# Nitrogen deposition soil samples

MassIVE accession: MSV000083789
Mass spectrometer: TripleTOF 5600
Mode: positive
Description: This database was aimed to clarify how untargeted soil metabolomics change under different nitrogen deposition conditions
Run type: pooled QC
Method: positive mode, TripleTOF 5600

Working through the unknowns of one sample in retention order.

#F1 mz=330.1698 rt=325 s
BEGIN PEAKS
330.174/36.5 = C19H24NO4+ (precursor)
163.074/100.0 = C10H11O2+
147.115/22.2
133.066/48.3 = C9H9O+
119.087/18.0 = C9H11+
107.048/86.6 = C7H7O+
105.070/37.5 = C8H9+
98.986/14.6
97.067/21.6
95.086/42.6 = C7H11+
81.072/23.0 = C6H9+
79.055/34.1 = C6H7+
69.076/21.3
67.055/22.5 = C5H7+
END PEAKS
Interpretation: [M+NH4]+ of C19H20O4; a weak lead is c1cc(OCC2CO2)ccc1Cc1ccc(OCC2CO2)cc1 or something close to it.

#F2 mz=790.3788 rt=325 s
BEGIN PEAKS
404.204/23.9
388.179/2.2
387.178/100.0
369.168/3.7
281.101/4.2 = C14H17O6+
267.122/14.6 = C14H19O5+
147.065/4.3 = C6H11O4+
121.065/10.5 = C8H9O+
105.070/27.7 = C8H9+
END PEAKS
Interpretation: Ion C44H56NO12+, likely [2M+NH4]+ of C22H26O6; structure open. Another ion of the same compound would help confirm this.

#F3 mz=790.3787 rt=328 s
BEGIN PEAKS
404.207/25.9
388.191/18.2 = C25H26NO3+
387.179/100.0
369.170/4.6 = C22H25O5+
281.103/4.8 = C14H17O6+
267.123/18.1 = C14H19O5+
147.066/4.9 = C6H11O4+
129.055/2.8
121.065/12.8 = C8H9O+
105.070/28.9 = C8H9+
END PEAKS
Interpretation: Ion C44H56NO12+, likely [2M+NH4]+ of C22H26O6; structure open. Another ion of the same compound would help confirm this.

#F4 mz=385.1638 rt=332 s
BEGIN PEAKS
329.104/100.0 = C18H17O6+ (loss of C4H8)
329.089/28.7
179.033/91.9 = C9H7O4+
177.057/15.8 = C10H9O3+
161.059/20.0 = C10H9O2+
137.063/4.6
123.043/13.1 = C7H7O2+
105.070/8.1 = C8H9+
END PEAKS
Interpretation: Ion C22H25O6+, likely [M+H]+ of C22H24O6; structure open.

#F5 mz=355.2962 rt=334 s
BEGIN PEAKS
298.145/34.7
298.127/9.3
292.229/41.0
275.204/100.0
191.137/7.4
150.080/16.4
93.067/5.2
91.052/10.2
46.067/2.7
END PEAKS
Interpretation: Ion formula probably C20H39N2O3+. Another ion of the same compound would help confirm this. Some main peaks are unassigned, so the spectrum may be mixed.

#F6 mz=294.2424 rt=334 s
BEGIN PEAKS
277.227/79.5
277.215/97.7 = C18H29O2+ (loss of NH3)
241.193/34.9 = C18H25+ (loss of 2 H2O + NH3)
147.118/54.5 = C11H15+
123.083/37.4
121.101/36.9 = C9H13+
119.088/82.4
109.101/41.1 = C8H13+
95.051/35.6 = C6H7O+
93.069/100.0 = C7H9+
91.060/37.5
81.072/40.3
79.055/42.5 = C6H7+
67.058/52.9
END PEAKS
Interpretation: Ion formula probably C18H32NO2+.

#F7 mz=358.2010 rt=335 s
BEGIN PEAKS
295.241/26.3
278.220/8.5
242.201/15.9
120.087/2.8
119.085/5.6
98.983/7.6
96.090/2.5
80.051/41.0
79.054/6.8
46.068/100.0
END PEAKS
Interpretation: Ion formula probably C21H28NO4+. This scan alone may not settle the call. Some main peaks are unassigned, so the spectrum may be mixed.

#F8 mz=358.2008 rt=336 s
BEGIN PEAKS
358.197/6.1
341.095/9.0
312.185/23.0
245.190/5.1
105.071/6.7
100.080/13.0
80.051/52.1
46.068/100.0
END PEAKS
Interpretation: Ion formula probably C21H28NO4+. Some main peaks are unassigned, so the spectrum may be mixed.
